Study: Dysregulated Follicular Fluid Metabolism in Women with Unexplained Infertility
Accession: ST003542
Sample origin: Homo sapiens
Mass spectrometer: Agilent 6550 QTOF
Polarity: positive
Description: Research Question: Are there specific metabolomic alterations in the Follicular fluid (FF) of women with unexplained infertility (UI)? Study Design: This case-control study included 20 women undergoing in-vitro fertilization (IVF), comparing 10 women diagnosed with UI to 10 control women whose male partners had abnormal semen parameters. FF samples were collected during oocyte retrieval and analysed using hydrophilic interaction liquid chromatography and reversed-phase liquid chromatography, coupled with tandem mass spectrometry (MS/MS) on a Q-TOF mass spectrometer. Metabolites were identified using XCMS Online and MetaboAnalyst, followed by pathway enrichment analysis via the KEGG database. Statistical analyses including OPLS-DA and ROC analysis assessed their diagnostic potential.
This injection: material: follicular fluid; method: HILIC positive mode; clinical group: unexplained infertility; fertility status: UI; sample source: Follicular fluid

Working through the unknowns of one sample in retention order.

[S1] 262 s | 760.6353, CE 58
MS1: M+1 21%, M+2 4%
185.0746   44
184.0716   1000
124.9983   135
Lipid SM 38:1;O2 (C43H87N2O6P, [M+H]+); chains and positions are not fixed. What was isolated is the M+1 isotope of that ion.

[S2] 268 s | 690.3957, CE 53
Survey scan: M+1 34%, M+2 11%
184.0718   1000 [C5H15NO4P+]
159.0458   95
124.9987   133 [C2H6O4P+]
104.1062   184 [C5H14NO+]
Probably PC 26:4;O3, C34H60NO11P, as [M+H]+.

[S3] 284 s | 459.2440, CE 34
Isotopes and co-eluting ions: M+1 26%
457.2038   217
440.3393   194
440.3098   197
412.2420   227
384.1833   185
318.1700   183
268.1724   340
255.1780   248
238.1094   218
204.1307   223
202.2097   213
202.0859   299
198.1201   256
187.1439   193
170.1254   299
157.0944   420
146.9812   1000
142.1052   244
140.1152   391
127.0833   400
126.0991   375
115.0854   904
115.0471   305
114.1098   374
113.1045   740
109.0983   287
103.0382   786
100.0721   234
By mass alone: 115.0854 C5H11N2O+, 103.0382 C4H7O3+.

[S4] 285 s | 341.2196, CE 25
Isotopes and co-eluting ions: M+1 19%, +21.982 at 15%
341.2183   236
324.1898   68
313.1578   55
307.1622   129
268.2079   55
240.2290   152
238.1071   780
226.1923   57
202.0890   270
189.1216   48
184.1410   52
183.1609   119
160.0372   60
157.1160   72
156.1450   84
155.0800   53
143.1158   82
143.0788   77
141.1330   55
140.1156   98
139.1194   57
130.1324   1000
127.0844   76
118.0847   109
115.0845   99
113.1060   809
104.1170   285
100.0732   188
By mass alone: 155.0800 C7H11N2O2+, 130.1324 C6H16N3+, 118.0847 C5H12NO2+, 113.1060 C6H13N2+, 104.1170 C4H14N3+.

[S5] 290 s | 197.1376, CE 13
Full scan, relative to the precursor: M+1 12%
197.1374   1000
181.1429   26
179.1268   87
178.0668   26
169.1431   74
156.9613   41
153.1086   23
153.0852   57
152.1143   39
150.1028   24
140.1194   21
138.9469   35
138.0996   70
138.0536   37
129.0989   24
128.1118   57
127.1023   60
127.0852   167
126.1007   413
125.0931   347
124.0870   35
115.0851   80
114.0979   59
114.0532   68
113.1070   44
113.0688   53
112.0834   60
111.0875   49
Neutral losses: H2O to 179.1268, CO to 169.1431. By mass alone: 169.1431 C8H17N4+, 127.0852 C6H11N2O+, 126.1007 C6H12N3+, 115.0851 C5H11N2O+.

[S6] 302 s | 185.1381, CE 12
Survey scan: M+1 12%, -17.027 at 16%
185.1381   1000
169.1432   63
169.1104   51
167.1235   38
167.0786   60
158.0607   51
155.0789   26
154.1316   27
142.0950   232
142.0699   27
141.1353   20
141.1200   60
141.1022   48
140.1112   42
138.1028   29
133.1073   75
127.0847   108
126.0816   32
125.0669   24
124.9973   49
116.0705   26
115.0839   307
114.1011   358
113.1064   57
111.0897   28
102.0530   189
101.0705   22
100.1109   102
By mass alone: 169.1432 C8H17N4+, 114.1011 C5H12N3+, 113.1064 C6H13N2+, 100.1109 C6H14N+.

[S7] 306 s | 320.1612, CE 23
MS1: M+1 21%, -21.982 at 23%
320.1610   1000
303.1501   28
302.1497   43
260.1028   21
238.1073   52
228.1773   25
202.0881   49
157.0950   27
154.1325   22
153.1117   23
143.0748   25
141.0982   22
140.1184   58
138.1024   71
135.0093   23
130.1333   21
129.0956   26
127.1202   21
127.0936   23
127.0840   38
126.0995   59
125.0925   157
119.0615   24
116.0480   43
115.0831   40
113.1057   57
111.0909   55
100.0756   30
Neutral losses: H2O to 302.1497. By mass alone: 157.0950 C7H13N2O2+, 154.1325 C8H16N3+, 153.1117 C7H13N4+, 116.0480 C8H6N+, 113.1057 C6H13N2+, 111.0909 C6H11N2+.

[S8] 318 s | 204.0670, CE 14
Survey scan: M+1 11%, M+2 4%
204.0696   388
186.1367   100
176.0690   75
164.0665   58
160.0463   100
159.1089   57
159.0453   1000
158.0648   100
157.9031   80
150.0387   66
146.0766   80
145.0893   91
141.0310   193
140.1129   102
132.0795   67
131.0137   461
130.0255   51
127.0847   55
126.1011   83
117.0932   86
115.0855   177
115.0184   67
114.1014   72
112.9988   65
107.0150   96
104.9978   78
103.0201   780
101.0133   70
Neutral losses: CH3NO to 159.0453. By mass alone: 126.1011 C6H12N3+.

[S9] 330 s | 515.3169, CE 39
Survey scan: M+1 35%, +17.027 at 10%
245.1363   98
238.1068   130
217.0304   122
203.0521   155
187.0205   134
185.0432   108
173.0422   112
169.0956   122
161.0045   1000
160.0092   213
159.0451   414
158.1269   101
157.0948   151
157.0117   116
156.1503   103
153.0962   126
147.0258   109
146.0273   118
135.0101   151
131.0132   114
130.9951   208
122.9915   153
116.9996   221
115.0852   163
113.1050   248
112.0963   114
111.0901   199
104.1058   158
By mass alone: 169.0956 C8H13N2O2+, 158.1269 C7H16N3O+, 157.0117 C6H5O5+, 115.0852 C5H11N2O+, 111.0901 C6H11N2+, 104.1058 C5H14NO+. Commonly read as 104.1058 (choline), though other structures fit.

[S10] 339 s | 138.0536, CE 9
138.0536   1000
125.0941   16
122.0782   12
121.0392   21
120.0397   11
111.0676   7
Tentative composition C7H8NO2+. A better scan would help confirm this.

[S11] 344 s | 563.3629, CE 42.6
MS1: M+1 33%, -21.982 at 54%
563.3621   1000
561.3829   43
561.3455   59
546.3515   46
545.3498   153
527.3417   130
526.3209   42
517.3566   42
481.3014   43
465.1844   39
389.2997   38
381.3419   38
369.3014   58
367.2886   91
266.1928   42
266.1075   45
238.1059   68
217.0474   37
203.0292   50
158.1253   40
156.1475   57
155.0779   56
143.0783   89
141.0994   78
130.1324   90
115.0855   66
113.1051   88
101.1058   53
Neutral losses: H2O to 545.3498, CH2O2 to 517.3566. By mass alone: 156.1475 C8H18N3+, 130.1324 C6H16N3+, 115.0855 C5H11N2O+, 101.1058 C5H13N2+.

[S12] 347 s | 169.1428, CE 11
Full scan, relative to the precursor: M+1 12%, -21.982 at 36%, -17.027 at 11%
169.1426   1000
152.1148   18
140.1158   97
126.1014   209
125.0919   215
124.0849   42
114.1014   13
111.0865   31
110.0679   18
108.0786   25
Neutral losses: C2H7N to 124.0849. By mass alone: 126.1014 C6H12N3+, 114.1014 C5H12N3+.

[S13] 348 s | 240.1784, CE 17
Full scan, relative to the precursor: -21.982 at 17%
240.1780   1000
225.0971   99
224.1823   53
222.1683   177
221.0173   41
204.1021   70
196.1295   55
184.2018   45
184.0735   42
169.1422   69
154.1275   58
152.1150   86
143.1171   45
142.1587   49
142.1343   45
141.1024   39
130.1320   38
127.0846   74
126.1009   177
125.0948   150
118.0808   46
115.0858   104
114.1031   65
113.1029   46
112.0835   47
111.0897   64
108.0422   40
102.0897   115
Neutral losses: H2O to 222.1683. By mass alone: 126.1009 C6H12N3+, 115.0858 C5H11N2O+.

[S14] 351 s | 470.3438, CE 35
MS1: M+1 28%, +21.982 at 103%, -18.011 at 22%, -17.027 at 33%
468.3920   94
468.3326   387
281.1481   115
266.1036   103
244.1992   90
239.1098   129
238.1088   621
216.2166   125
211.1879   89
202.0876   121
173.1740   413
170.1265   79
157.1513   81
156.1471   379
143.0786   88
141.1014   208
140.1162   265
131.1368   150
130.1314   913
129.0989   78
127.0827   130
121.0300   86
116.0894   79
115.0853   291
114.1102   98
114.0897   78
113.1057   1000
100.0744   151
By mass alone: 173.1740 C8H21N4+, 170.1265 C8H16N3O+, 115.0853 C5H11N2O+, 114.0897 C6H12NO+, 113.1057 C6H13N2+, 100.0744 C5H10NO+.

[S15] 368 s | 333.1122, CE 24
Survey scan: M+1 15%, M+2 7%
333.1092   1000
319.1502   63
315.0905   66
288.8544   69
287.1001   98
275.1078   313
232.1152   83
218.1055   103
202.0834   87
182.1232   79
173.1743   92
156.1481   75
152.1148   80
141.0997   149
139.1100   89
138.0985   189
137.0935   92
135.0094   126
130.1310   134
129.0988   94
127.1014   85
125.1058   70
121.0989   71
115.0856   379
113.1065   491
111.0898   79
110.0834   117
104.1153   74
By mass alone: 139.1100 C9H15O+, 125.1058 C7H13N2+, 115.0856 C5H11N2O+, 113.1065 C6H13N2+. Formula candidates: C12H22N4O3PS+ 0.21.
